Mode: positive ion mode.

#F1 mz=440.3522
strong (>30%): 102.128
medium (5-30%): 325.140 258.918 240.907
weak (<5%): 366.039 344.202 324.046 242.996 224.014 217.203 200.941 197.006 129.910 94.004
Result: Fragments with one fitting formula: 102.128 C6H16N+. Formula candidates: C29H46NO2+, score 0.19. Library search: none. Elutes at 5.2 min.

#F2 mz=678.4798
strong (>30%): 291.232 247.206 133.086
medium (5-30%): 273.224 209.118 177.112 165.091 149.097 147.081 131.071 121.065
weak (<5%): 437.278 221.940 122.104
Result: [M+NH4]+ of C35H64O11; a weak lead is CCCCCCCCCc1ccc(OCCOCCOCCOCCOCCOCCOCCOCCOCCOCCO)cc1 or something close to it. Likely class: Phenol ethers. (p = 0.52). Elutes at 7.1 min.
Candidates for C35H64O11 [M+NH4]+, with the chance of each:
34% CCCCCCCCCc1ccc(OCCOCCOCCOCCOCCOCCOCCOCCOCCOCCO)cc1
6% CC(C)CC(C)CC(C)c1ccc(OCCOCCOCCOCCOCCOCCOCCOCCOCCOCCO)cc1
6% CCC(C)CCC(CC)c1ccc(OCCOCCOCCOCCOCCOCCOCCOCCOCCOCCO)cc1
4% CCCCCCC(C)(C)c1ccc(OCCOCCOCCOCCOCCOCCOCCOCCOCCOCCO)cc1
3% CC(C)CCCCCCc1ccc(OCCOCCOCCOCCOCCOCCOCCOCCOCCOCCO)cc1
47% something else
Annotated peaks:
121.065 C8H9O+
131.071 C6H11O3+
133.086 C6H13O3+
147.081 C10H11O+
149.097 C10H13O+
165.091 C10H13O2+
177.112 C8H17O4+
209.118 C12H17O3+
247.206 C17H27O+
291.232 C19H31O2+

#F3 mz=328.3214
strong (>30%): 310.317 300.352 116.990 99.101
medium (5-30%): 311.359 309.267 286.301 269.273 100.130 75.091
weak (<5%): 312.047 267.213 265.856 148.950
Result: Tentative composition C20H42NO2+. Much of the strong signal is not assigned to this ion. Elutes at 7.2 min.

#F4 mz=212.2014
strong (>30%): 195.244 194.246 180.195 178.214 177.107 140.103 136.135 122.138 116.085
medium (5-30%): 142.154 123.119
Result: Tentative composition C13H26NO+. This scan alone may not settle the call. Much of the strong signal is not assigned to this ion. Elutes at 4.6 min.

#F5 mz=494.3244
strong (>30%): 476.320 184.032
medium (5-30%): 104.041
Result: Tentative composition C24H49NO7P+. Elutes at 6.7 min.

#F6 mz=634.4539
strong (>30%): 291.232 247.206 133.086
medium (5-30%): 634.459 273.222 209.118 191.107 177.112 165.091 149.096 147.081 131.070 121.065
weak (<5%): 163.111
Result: Tentatively Nonoxynol-9, CCCCCCCCCc1ccc(OCCOCCOCCOCCOCCOCCOCCOCCOCCO)cc1 (C33H60O10, [M+NH4]+). Likely class: Phenol ethers. (p = 0.52). Elutes at 6.8 min.
Candidates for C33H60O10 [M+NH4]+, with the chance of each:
52% Nonoxynol-9, CCCCCCCCCc1ccc(OCCOCCOCCOCCOCCOCCOCCOCCOCCO)cc1
7% CCC(C)CCC(CC)c1ccc(OCCOCCOCCOCCOCCOCCOCCOCCOCCO)cc1
6% CCC(C)CC(C)(CC)c1ccc(OCCOCCOCCOCCOCCOCCOCCOCCOCCO)cc1
5% CCCCCCC(C)(C)c1ccc(OCCOCCOCCOCCOCCOCCOCCOCCOCCO)cc1
30% something else
Annotated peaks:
121.065 C8H9O+
131.070 C6H11O3+
133.086 C6H13O3+
147.081 C10H11O+
149.096 C10H13O+
163.111 C11H15O+
165.091 C10H13O2+
177.112 C8H17O4+
191.107 C12H15O2+
209.118 C12H17O3+
247.206 C17H27O+
273.222 C19H29O+
291.232 C19H31O2+
634.459 C33H64NO10+ (precursor)

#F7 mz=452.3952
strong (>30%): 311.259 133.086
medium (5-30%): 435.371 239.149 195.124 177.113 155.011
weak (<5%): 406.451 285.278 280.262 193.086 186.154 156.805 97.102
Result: Ion formula C24H54NO6+; adduct and structure open. Much of the strong signal is not assigned to this ion. Elutes at 6.9 min.

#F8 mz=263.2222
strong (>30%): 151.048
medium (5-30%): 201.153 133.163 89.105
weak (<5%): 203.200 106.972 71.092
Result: Ion formula C14H31O4+; adduct and structure open. This scan alone may not settle the call. Much of the strong signal is not assigned to this ion. Elutes at 5.0 min.

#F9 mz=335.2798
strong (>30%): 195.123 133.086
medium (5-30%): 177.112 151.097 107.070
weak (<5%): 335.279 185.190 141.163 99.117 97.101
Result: [M+H]+ of C18H38O5; a weak lead is 2-[2-[2-(2-decoxyethoxy)ethoxy]ethoxy]ethanol, CCCCCCCCCCOCCOCCOCCOCCO or something close to it. Likely class: Organooxygen compounds. (p = 0.63). Elutes at 6.5 min.
Candidates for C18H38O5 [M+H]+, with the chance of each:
63% 2-[2-[2-(2-decoxyethoxy)ethoxy]ethoxy]ethanol, CCCCCCCCCCOCCOCCOCCOCCO
5% 2-[2-[2-[2-(8-methylnonoxy)ethoxy]ethoxy]ethoxy]ethanol, CC(C)CCCCCCCOCCOCCOCCOCCO
32% something else
Annotated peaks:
107.070 C4H11O3+
151.097 C6H15O4+
195.123 C8H19O5+
335.279 C18H39O5+ (precursor)

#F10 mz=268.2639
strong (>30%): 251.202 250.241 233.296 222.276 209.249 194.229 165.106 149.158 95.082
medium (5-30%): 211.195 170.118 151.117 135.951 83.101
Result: Tentative composition C17H34NO+. This scan alone may not settle the call. Much of the strong signal is not assigned to this ion. Elutes at 7.0 min.

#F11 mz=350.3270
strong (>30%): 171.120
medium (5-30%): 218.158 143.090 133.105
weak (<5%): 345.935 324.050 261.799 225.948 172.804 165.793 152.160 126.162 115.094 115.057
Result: Tentative composition C19H44NO4+. The call may need more than this one scan. Much of the strong signal is not assigned to this ion. Elutes at 6.1 min.

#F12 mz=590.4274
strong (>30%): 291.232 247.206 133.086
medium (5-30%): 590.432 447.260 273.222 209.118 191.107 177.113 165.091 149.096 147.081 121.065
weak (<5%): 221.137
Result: [M+NH4]+ of C31H56O9; a weak lead is CCCCCCCCCc1ccc(OCCOCCOCCOCCOCCOCCOCCOCCO)cc1 or something close to it. (p = 0.52). Elutes at 6.9 min.
Candidates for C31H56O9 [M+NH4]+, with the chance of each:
29% CCCCCCCCCc1ccc(OCCOCCOCCOCCOCCOCCOCCOCCO)cc1
4% CCC(C)CCC(CC)c1ccc(OCCOCCOCCOCCOCCOCCOCCOCCO)cc1
4% CCCCCCC(C)(C)c1ccc(OCCOCCOCCOCCOCCOCCOCCOCCO)cc1
3% CCCCC(CCCC)c1ccc(OCCOCCOCCOCCOCCOCCOCCOCCO)cc1
60% something else
Annotated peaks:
121.065 C8H9O+
147.081 C10H11O+
149.096 C10H13O+
165.091 C10H13O2+
191.107 C12H15O2+
209.118 C12H17O3+
247.206 C17H27O+
273.222 C19H29O+
291.232 C19H31O2+
447.260 C22H39O9+
590.432 C31H60NO9+ (precursor)

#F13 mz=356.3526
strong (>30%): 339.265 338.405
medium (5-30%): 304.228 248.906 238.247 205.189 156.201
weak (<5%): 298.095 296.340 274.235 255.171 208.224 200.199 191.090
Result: Ion formula C22H46NO2+; adduct and structure open. Much of the strong signal is not assigned to this ion. Elutes at 5.5 min.

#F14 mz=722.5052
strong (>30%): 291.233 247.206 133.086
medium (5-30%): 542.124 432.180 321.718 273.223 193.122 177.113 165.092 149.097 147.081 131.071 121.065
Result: [M+NH4]+ of C37H68O12; a weak lead is CCCCCCCCCc1ccc(OCCOCCOCCOCCOCCOCCOCCOCCOCCOCCOCCO)cc1 or something close to it. Likely class: Phenol ethers. (p = 0.52). Elutes at 6.6 min.
Candidates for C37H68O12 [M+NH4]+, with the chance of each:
39% CCCCCCCCCc1ccc(OCCOCCOCCOCCOCCOCCOCCOCCOCCOCCOCCO)cc1
5% CCCCCCC(C)(C)c1ccc(OCCOCCOCCOCCOCCOCCOCCOCCOCCOCCOCCO)cc1
5% CCC(C)CCC(CC)c1ccc(OCCOCCOCCOCCOCCOCCOCCOCCOCCOCCOCCO)cc1
4% CCCCCC(C)(CC)c1ccc(OCCOCCOCCOCCOCCOCCOCCOCCOCCOCCOCCO)cc1
47% something else
Annotated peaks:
121.065 C8H9O+
131.071 C6H11O3+
133.086 C6H13O3+
147.081 C10H11O+
149.097 C10H13O+
165.092 C10H13O2+
177.113 C8H17O4+
193.122 C12H17O2+
247.206 C17H27O+
291.233 C19H31O2+

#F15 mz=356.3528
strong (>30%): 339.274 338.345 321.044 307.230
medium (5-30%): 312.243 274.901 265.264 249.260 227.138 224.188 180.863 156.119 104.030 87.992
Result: Tentative composition C22H46NO2+. Much of the strong signal is not assigned to this ion. Elutes at 4.8 min.

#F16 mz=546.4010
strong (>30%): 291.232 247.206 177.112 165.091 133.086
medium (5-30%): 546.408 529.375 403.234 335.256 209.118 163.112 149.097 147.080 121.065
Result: [M+NH4]+ of C29H52O8; a weak lead is CCCCCCCCCc1ccc(OCCOCCOCCOCCOCCOCCOCCO)cc1 or something close to it. (p = 0.51). Elutes at 6.9 min.
Candidates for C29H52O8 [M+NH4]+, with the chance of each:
21% CCCCCCCCCc1ccc(OCCOCCOCCOCCOCCOCCOCCO)cc1
17% CCCCCCC(C)(C)c1ccc(OCCOCCOCCOCCOCCOCCOCCO)cc1
62% something else
Annotated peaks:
121.065 C8H9O+
147.080 C10H11O+
149.097 C10H13O+
163.112 C11H15O+
165.091 C10H13O2+
209.118 C12H17O3+
247.206 C17H27O+
291.232 C19H31O2+
403.234 C20H35O8+
529.375 C29H53O8+

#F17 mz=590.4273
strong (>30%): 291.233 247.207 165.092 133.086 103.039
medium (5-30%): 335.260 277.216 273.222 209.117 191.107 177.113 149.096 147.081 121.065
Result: [M+NH4]+ of C31H56O9; a weak lead is CCCCCCCCCc1ccc(OCCOCCOCCOCCOCCOCCOCCOCCO)cc1 or something close to it. (p = 0.52). Elutes at 6.4 min.
Candidates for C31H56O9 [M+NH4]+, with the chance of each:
29% CCCCCCCCCc1ccc(OCCOCCOCCOCCOCCOCCOCCOCCO)cc1
4% CCC(C)CCC(CC)c1ccc(OCCOCCOCCOCCOCCOCCOCCOCCO)cc1
4% CCCCCCC(C)(C)c1ccc(OCCOCCOCCOCCOCCOCCOCCOCCO)cc1
3% CCCCC(CCCC)c1ccc(OCCOCCOCCOCCOCCOCCOCCOCCO)cc1
60% something else
Annotated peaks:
103.039 C4H7O3+
121.065 C8H9O+
147.081 C10H11O+
149.096 C10H13O+
165.092 C10H13O2+
191.107 C12H15O2+
209.117 C12H17O3+
247.207 C17H27O+
273.222 C19H29O+
291.233 C19H31O2+

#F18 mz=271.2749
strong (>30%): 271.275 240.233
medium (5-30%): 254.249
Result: [M+H]+ of C16H34N2O; a weak lead is N-[3-(methylamino)propyl]dodecanamide, CCCCCCCCCCCC(=O)NCCCNC or something close to it. (p = 0.67). Elutes at 5.6 min.
Candidates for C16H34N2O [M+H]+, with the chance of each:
67% N-[3-(methylamino)propyl]dodecanamide, CCCCCCCCCCCC(=O)NCCCNC
33% something else
Annotated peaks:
240.233 C15H30NO+
254.249 C16H32NO+
271.275 C16H35N2O+ (precursor)

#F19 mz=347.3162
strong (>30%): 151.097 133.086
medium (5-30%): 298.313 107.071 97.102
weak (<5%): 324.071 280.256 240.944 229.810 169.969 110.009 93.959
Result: [M+H]+ of C20H42O4; a weak lead is 2-[2-(2-tetradecoxyethoxy)ethoxy]ethanol, CCCCCCCCCCCCCCOCCOCCOCCO or something close to it. Likely class: Organooxygen compounds. (p = 0.52). Elutes at 6.8 min.
Candidates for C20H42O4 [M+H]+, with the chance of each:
41% 2-[2-(2-tetradecoxyethoxy)ethoxy]ethanol, CCCCCCCCCCCCCCOCCOCCOCCO
59% something else
Annotated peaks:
97.102 C7H13+
107.071 C4H11O3+
151.097 C6H15O4+

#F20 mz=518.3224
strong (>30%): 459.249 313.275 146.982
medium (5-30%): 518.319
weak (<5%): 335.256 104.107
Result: Tentatively the lipid LPC 16:0 (C24H50NO7P, [M+Na]+). (p = 0.64). Elutes at 7.5 min.
Annotated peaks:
104.107 C5H14NO+
146.982 C2H5NaO4P+
313.275 C19H37O3+
459.249 C21H41NaO7P+
518.319 C24H50NNaO7P+ (precursor)

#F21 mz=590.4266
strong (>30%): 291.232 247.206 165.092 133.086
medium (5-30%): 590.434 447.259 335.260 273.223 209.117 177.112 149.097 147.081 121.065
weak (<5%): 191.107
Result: [M+NH4]+ of C31H56O9; a weak lead is CCCCCCCCCc1ccc(OCCOCCOCCOCCOCCOCCOCCOCCO)cc1 or something close to it. (p = 0.52). Elutes at 6.6 min.
Candidates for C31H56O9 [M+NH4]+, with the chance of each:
29% CCCCCCCCCc1ccc(OCCOCCOCCOCCOCCOCCOCCOCCO)cc1
4% CCC(C)CCC(CC)c1ccc(OCCOCCOCCOCCOCCOCCOCCOCCO)cc1
4% CCCCCCC(C)(C)c1ccc(OCCOCCOCCOCCOCCOCCOCCOCCO)cc1
3% CCCCC(CCCC)c1ccc(OCCOCCOCCOCCOCCOCCOCCOCCO)cc1
60% something else
Annotated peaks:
121.065 C8H9O+
147.081 C10H11O+
149.097 C10H13O+
165.092 C10H13O2+
191.107 C12H15O2+
209.117 C12H17O3+
247.206 C17H27O+
291.232 C19H31O2+
447.259 C22H39O9+
590.434 C31H60NO9+ (precursor)

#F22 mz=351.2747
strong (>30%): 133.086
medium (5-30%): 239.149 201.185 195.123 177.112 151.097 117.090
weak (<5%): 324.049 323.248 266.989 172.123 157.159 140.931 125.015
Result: Tentatively 3,6,9,12,15-Pentaoxatricosan-1-ol, CCCCCCCCOCCOCCOCCOCCOCCO (C18H38O6, [M+H]+). Likely class: Organooxygen compounds. (p = 0.70). Elutes at 4.8 min.
Candidates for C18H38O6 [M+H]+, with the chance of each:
70% 3,6,9,12,15-Pentaoxatricosan-1-ol, CCCCCCCCOCCOCCOCCOCCOCCO
30% something else
Annotated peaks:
117.090 C6H13O2+
133.086 C6H13O3+
151.097 C6H15O4+
157.159 C10H21O+
177.112 C8H17O4+
195.123 C8H19O5+
201.185 C12H25O2+
239.149 C10H23O6+

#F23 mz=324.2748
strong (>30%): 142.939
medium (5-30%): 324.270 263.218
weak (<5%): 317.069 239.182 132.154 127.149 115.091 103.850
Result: Tentative composition C16H38NO5+. This ion alone may not settle the call. Much of the strong signal is not assigned to this ion. Elutes at 4.9 min.

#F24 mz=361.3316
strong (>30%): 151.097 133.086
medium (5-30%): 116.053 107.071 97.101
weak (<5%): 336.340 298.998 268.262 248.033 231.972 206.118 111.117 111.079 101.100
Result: [M+H]+ of C21H44O4; a weak lead is 2-[2-(2-pentadecoxyethoxy)ethoxy]ethanol, CCCCCCCCCCCCCCCOCCOCCOCCO or something close to it. Likely class: Organooxygen compounds. (p = 0.52). Elutes at 7.3 min.
Candidates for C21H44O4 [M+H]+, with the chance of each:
40% 2-[2-(2-pentadecoxyethoxy)ethoxy]ethanol, CCCCCCCCCCCCCCCOCCOCCOCCO
60% something else
Annotated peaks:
97.101 C7H13+
107.071 C4H11O3+
151.097 C6H15O4+

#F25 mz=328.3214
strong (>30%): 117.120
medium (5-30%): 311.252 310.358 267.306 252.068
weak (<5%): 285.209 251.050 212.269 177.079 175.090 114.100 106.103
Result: Ion formula C20H42NO2+; adduct and structure open. Much of the strong signal is not assigned to this ion. Elutes at 7.0 min.

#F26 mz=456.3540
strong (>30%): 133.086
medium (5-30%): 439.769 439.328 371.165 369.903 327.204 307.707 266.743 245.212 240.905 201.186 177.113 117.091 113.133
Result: Precursor loses NH3 to 439.328. Fragments with one fitting formula: 133.086 C6H13O3+, 117.091 C6H13O2+, 113.133 C8H17+. Possible markers: 133.086 (polyethylene glycol unit). No confident formula. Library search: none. Elutes at 4.8 min.

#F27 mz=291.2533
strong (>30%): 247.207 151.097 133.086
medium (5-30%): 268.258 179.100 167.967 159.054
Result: Likely formula C16H34O4 ([M+H]+, ion C16H35O4+). This scan alone may not settle the call. (p = 0.81). Elutes at 6.7 min.
Candidates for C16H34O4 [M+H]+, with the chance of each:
21% 2-[2-(2-decoxyethoxy)ethoxy]ethanol, CCCCCCCCCCOCCOCCOCCO
3% 2-[2-(2-decan-5-yloxyethoxy)ethoxy]ethanol, CCCCCC(CCCC)OCCOCCOCCO
76% something else
Annotated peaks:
151.097 C6H15O4+

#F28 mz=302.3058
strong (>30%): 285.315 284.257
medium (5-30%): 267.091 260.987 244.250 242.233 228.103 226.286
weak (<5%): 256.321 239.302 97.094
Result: Ion formula C18H40NO2+; adduct and structure open. Much of the strong signal is not assigned to this ion. Elutes at 7.1 min.

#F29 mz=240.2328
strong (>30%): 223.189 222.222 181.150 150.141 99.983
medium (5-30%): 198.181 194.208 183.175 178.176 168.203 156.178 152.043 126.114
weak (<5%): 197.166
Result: Tentative composition C15H30NO+. This scan alone may not settle the call. Much of the strong signal is not assigned to this ion. Elutes at 5.7 min.

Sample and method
Source: Homo sapiens
Mass spectrometer: LTQ Orbitrap Velos
Preparation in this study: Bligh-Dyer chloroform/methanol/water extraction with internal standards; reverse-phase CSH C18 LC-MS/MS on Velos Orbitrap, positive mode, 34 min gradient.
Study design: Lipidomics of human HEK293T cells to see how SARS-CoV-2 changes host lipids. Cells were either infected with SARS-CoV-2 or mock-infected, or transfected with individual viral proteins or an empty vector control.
Treatment: viral protein orf10 plasmid
Material: cells
Strain: HEK293T
Time: 48 h
Title: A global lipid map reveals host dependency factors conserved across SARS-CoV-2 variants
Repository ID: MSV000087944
